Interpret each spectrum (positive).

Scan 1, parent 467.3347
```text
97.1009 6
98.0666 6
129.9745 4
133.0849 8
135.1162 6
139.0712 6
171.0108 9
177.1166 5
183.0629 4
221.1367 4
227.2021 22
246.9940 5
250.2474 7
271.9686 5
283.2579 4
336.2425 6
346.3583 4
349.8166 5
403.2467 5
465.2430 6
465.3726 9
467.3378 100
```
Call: Tentative composition C27H47O6+. A better scan would help confirm this. Retention 8.5 min.

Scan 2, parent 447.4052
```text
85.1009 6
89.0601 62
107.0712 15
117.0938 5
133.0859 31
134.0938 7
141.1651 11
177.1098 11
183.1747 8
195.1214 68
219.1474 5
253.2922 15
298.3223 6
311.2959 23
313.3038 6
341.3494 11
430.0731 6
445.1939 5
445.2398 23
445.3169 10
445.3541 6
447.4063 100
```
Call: C26H55O5+; most likely C26H54O5 as [M+H]+. No structure assigned. A better scan would help confirm this. Retention 8.5 min.
Assigned peaks: 85.1009 C6H13+; 183.1747 C12H23O+; 195.1214 C8H19O5+; 447.4063 C26H55O5+ (precursor)
Candidates for C26H54O5 [M+H]+, with the chance of each: 0.24 2-[2-[2-(2-octadecoxyethoxy)ethoxy]ethoxy]ethanol, CCCCCCCCCCCCCCCCCCOCCOCCOCCOCCO; 0.03 1-[2-[2-[2-(2-octoxyethoxy)ethoxy]ethoxy]ethoxy]decane, CCCCCCCCCCOCCOCCOCCOCCOCCCCCCCC; 0.73 other

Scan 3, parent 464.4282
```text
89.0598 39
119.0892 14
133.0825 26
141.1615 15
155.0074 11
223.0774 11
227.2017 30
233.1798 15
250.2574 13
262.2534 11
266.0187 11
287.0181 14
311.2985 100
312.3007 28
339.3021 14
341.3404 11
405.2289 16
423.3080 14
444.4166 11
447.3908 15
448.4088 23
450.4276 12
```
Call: Tentative composition C26H58NO5+. A better scan would help confirm this. Much of the strong signal is not assigned to this ion. Retention 8.5 min.

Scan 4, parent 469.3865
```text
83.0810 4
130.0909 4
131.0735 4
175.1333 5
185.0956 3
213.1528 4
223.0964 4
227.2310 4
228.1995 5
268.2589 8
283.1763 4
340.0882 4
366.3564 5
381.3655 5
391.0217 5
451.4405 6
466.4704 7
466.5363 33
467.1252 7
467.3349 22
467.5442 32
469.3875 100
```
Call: Composition C26H54NaO5+; not identified further. Another ion of the same compound would help confirm this. Retention 8.5 min.

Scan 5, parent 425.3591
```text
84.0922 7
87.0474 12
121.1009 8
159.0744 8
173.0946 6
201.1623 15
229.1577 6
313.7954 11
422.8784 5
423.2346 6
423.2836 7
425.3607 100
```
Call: Composition C24H50NaO4+; not identified further. Another ion of the same compound would help confirm this. Retention 8.5 min.

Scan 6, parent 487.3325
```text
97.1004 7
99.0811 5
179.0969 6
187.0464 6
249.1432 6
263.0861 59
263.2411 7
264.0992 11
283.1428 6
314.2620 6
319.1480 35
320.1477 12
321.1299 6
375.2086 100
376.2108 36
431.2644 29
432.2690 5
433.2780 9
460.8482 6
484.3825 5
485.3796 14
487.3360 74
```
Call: Composition C30H48O3P+; not identified further. A better scan would help confirm this. Retention 8.5 min.

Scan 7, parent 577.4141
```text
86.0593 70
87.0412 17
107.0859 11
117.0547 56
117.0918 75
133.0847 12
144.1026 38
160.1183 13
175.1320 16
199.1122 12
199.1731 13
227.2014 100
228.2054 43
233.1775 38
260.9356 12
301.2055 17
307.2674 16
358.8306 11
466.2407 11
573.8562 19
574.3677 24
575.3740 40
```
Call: By mass alone: 144.1026 C7H14NO2+, 117.0918 C6H13O2+, 117.0547 C5H9O3+, 107.0859 C8H11+, 86.0593 C4H8NO+. Retention 8.5 min.

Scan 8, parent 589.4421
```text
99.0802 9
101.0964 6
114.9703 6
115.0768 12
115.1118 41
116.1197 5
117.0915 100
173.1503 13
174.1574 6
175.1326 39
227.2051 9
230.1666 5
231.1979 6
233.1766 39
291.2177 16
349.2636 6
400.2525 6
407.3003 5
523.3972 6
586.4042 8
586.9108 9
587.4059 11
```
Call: Tentative composition C36H61O6+. A better scan would help confirm this. Retention 8.6 min.
Assigned peaks: 99.0802 C6H11O+; 101.0964 C6H13O+; 115.1118 C7H15O+; 117.0915 C6H13O2+; 175.1326 C9H19O3+; 291.2177 C15H31O5+; 523.3972 C31H55O6+ loss of C5H6

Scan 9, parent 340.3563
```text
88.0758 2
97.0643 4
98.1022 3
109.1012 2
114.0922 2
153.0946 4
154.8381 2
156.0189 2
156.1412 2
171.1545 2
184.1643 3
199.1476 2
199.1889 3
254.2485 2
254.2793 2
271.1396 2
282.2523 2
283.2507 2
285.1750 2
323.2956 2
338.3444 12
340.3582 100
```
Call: Composition C22H46NO+; not identified further. A better scan would help confirm this. Retention 8.6 min.

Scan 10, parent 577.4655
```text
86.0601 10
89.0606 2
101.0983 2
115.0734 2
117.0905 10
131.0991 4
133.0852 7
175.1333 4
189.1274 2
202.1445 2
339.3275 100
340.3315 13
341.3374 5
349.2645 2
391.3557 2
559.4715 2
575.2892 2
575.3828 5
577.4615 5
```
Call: Tentative composition C32H65O8+. A better scan would help confirm this. Retention 8.6 min.

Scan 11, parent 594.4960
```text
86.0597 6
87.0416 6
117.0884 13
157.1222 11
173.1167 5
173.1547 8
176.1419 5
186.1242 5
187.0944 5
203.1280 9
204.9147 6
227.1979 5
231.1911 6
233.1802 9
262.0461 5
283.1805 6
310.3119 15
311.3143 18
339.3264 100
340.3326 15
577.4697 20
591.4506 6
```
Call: Neutral losses: NH3 to 577.4697. By mass alone: 86.0597 C4H8NO+. Retention 8.6 min.

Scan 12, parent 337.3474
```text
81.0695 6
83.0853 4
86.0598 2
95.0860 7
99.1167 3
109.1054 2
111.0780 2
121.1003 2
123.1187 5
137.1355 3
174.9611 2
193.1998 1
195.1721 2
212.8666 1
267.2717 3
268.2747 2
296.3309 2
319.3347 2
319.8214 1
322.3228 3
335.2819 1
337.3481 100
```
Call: Tentative composition C23H45O+. A better scan would help confirm this. Retention 8.6 min.

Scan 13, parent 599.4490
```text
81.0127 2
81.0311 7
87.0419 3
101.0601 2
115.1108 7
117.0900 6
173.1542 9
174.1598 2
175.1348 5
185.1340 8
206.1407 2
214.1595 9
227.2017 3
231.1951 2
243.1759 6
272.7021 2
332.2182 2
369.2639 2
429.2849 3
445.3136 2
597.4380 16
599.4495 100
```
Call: Tentative composition C34H63O8+. A better scan would help confirm this. Retention 8.6 min.

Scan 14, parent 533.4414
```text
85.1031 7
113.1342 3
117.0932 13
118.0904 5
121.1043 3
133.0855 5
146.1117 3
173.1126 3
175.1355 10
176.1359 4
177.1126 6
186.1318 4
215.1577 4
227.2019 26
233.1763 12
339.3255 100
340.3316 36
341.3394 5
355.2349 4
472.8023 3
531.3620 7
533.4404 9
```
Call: C30H61O7+; most likely C30H60O7 as [M+H]+. No structure assigned. A better scan would help confirm this. Retention 8.6 min.
Assigned peaks: 339.3255 C22H43O2+ loss of C8H18O5; 341.3394 C22H45O2+ loss of C8H16O5; 533.4404 C30H61O7+ (precursor)
Candidates for C30H60O7 [M+H]+, with the chance of each: 0.18 CCCCCCCCCCCCCCCCCCCC(=O)OCCOCCOCCOCCOCCO (in silico); 0.82 other

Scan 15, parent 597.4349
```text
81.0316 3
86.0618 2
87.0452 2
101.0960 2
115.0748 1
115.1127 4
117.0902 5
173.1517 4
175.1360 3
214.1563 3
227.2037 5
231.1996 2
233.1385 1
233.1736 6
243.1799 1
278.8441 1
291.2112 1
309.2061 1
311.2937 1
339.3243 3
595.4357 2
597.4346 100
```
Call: Tentative composition C32H62NaO8+. Another ion of the same compound would help confirm this. Retention 8.6 min.

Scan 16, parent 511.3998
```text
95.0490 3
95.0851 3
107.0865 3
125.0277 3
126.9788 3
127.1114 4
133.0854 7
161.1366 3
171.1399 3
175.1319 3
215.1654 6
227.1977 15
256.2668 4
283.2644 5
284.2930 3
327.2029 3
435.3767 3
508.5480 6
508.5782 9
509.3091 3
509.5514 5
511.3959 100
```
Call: Tentative composition C28H56NaO6+. A better scan would help confirm this. Retention 8.6 min.

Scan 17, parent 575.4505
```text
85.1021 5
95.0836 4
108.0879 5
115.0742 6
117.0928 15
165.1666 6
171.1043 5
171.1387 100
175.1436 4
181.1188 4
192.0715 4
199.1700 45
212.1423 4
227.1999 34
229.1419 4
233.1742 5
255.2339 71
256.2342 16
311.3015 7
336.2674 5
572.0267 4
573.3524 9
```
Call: Composition C32H63O8+; not identified further. A better scan would help confirm this. Retention 8.7 min.
Assigned peaks: 115.0742 C6H11O2+; 171.1387 C10H19O2+; 199.1700 C12H23O2+; 227.1999 C14H27O2+; 229.1419 C12H21O4+; 233.1742 C12H25O4+
Candidates for C32H62O8 [M+H]+, with the chance of each: 0.10 CCCCCCCCCCCC(=O)OCCOCCOCCOCCOCCOC(=O)CCCCCCCCC; 0.90 other

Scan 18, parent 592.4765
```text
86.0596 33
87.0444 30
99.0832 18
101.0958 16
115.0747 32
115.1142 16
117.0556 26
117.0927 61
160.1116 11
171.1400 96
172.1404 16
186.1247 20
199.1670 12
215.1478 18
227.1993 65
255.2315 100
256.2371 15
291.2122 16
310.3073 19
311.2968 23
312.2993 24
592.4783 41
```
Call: Tentative composition C32H66NO8+. A better scan would help confirm this. Retention 8.7 min.

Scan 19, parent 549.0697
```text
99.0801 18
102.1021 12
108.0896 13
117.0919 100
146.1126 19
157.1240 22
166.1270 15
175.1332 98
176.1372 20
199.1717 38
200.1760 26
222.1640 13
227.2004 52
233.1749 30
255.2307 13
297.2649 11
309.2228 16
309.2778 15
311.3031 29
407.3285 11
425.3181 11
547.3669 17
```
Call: By mass alone: 102.1021 C4H12N3+. Retention 8.7 min.

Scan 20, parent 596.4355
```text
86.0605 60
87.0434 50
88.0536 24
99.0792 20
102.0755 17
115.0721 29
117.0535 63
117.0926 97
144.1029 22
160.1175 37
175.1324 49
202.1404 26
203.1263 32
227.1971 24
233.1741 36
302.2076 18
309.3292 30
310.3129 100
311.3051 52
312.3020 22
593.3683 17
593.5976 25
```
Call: By mass alone: 117.0535 C5H9O3+, 87.0434 C4H7O2+, 86.0605 C4H8NO+. Retention 8.7 min.

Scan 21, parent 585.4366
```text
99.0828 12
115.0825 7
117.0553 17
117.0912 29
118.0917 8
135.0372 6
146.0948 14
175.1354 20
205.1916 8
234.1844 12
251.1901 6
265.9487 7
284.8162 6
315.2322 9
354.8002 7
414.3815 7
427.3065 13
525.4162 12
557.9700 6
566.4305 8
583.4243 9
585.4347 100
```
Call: Tentative composition C33H61O8+. Retention 8.7 min.

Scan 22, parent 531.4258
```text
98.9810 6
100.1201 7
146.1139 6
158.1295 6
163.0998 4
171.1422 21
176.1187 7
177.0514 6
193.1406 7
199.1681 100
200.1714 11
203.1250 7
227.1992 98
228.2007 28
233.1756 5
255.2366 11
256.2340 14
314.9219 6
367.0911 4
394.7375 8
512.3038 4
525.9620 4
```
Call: Composition C30H59O7+; not identified further. A better scan would help confirm this. Retention 8.7 min.
Assigned peaks: 199.1681 C12H23O2+; 227.1992 C14H27O2+; 233.1756 C12H25O4+

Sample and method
Organism: Homo sapiens
Mass spectrometer: maXis
Study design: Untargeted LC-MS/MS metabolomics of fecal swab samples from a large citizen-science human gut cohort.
Clinical group: unhealthy (not otherwise specified)
Material: feces
Extract: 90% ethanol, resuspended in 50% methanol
Data set: AmericanGut3K dataset
